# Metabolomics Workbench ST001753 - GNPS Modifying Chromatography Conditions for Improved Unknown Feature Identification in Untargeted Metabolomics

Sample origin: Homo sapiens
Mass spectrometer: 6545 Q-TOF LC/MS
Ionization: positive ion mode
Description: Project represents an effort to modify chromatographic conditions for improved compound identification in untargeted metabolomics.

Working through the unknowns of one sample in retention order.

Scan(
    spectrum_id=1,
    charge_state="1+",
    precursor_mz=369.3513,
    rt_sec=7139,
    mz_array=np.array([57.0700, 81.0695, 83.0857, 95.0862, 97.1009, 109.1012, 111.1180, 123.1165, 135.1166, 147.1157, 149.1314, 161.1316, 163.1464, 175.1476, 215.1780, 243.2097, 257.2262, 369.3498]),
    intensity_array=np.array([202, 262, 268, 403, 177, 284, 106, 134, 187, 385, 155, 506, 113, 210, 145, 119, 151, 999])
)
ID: [M+H-2H2O]+ of C27H48O2; a weak lead is 5-beta-cholestan-3-beta,6-beta-diol, CC(C)CCCC(C)C1CCC2C3CC(O)C4CC(O)CCC4(C)C3CCC12C or something close to it. Likely class: Steroids and steroid derivatives.
Peaks: 57.0700 = C4H9+; 81.0695 = C6H9+; 83.0857 = C6H11+; 95.0862 = C7H11+; 97.1009 = C7H13+; 109.1012 = C8H13+; 123.1165 = C9H15+; 135.1166 = C10H15+; 147.1157 = C11H15+; 149.1314 = C11H17+; 161.1316 = C12H17+; 175.1476 = C13H19+ (C14H26 lost); 215.1780 = C16H23+ (C11H22 lost); 243.2097 = C18H27+ (C9H18 lost); 257.2262 = C19H29+ (C8H16 lost); 369.3498 = precursor
Candidates, with the chance of each: Cholesterol, CC(C)CCCC(C)C1CCC2C3CC=C4CC(O)CCC4(C)C3CCC12C as [M+H-H2O]+ 0.30; 5-beta-cholestan-3-beta,6-beta-diol, CC(C)CCCC(C)C1CCC2C3CC(O)C4CC(O)CCC4(C)C3CCC12C as [M+H-2H2O]+ 0.05; other 0.65

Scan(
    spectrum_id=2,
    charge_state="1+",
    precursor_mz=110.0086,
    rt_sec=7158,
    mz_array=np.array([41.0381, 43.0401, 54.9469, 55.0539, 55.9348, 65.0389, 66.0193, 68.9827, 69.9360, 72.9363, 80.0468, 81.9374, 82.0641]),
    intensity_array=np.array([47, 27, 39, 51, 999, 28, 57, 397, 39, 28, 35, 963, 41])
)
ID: Reads as inorganic or metal-containing ion.

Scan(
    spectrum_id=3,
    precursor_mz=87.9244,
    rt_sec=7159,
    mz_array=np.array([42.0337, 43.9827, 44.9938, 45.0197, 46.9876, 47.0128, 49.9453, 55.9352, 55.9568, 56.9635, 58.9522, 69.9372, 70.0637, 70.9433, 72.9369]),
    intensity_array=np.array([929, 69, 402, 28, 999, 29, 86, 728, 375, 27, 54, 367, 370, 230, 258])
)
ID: Reads as inorganic or metal-containing ion.

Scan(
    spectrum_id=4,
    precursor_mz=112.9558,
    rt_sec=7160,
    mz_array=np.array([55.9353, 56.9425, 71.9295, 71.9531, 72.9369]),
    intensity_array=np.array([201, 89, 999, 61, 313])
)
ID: Reads as inorganic or metal-containing ion.

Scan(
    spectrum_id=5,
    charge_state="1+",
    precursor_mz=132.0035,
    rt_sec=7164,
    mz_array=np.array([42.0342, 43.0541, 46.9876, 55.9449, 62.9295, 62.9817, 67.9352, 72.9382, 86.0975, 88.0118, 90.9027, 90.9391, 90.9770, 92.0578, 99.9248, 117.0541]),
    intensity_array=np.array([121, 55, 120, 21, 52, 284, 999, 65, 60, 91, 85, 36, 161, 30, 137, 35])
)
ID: Reads as inorganic or metal-containing ion.

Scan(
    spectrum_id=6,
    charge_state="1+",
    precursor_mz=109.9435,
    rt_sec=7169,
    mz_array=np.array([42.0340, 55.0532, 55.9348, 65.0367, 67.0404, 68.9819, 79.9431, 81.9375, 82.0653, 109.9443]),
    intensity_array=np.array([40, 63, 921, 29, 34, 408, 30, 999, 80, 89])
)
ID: Reads as inorganic or metal-containing ion.

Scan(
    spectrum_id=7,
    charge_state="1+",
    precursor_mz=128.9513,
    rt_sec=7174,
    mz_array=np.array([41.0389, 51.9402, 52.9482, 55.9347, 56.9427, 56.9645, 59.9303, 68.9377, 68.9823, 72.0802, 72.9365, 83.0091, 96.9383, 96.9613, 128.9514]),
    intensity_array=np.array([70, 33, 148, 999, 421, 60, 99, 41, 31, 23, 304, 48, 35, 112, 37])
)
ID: Reads as inorganic or metal-containing ion.

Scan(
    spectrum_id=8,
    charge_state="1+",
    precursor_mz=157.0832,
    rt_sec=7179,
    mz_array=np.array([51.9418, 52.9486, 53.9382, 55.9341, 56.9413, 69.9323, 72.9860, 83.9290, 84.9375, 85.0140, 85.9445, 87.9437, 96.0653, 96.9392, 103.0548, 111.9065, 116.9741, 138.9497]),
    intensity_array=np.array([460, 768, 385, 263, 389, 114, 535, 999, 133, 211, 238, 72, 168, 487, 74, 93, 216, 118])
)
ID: Reads as inorganic or metal-containing ion.

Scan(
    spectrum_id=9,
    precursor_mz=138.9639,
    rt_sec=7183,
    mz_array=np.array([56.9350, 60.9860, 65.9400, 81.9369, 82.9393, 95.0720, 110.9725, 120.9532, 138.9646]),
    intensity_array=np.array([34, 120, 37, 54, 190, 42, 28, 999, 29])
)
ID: Reads as inorganic or metal-containing ion.

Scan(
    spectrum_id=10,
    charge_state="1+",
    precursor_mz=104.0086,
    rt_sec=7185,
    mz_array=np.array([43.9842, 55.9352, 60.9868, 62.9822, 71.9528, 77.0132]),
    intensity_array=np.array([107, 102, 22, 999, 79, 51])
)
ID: Reads as inorganic or metal-containing ion.

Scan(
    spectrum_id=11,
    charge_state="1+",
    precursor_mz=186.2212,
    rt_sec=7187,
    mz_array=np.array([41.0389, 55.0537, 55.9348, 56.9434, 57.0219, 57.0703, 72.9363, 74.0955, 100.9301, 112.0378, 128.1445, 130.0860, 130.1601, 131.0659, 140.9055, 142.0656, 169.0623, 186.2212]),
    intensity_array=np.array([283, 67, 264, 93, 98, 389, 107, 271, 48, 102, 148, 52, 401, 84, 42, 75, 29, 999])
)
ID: Composition C12H28N+; not identified further. This scan alone may not settle the call.

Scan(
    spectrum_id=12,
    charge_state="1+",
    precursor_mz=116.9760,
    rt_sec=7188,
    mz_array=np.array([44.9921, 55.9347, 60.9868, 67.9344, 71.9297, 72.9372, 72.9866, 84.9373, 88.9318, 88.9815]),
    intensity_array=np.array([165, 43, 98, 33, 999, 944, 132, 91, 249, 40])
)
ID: Reads as inorganic or metal-containing ion.

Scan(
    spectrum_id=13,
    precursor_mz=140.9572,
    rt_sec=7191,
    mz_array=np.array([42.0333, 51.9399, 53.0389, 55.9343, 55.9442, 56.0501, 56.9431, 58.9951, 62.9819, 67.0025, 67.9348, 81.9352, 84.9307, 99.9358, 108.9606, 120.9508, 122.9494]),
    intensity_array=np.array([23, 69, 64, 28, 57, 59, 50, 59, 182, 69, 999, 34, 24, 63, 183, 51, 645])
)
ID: Reads as inorganic or metal-containing ion.

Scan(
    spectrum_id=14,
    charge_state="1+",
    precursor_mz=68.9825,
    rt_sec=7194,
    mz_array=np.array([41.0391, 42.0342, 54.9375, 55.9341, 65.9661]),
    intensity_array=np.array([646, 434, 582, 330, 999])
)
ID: Reads as inorganic or metal-containing ion.
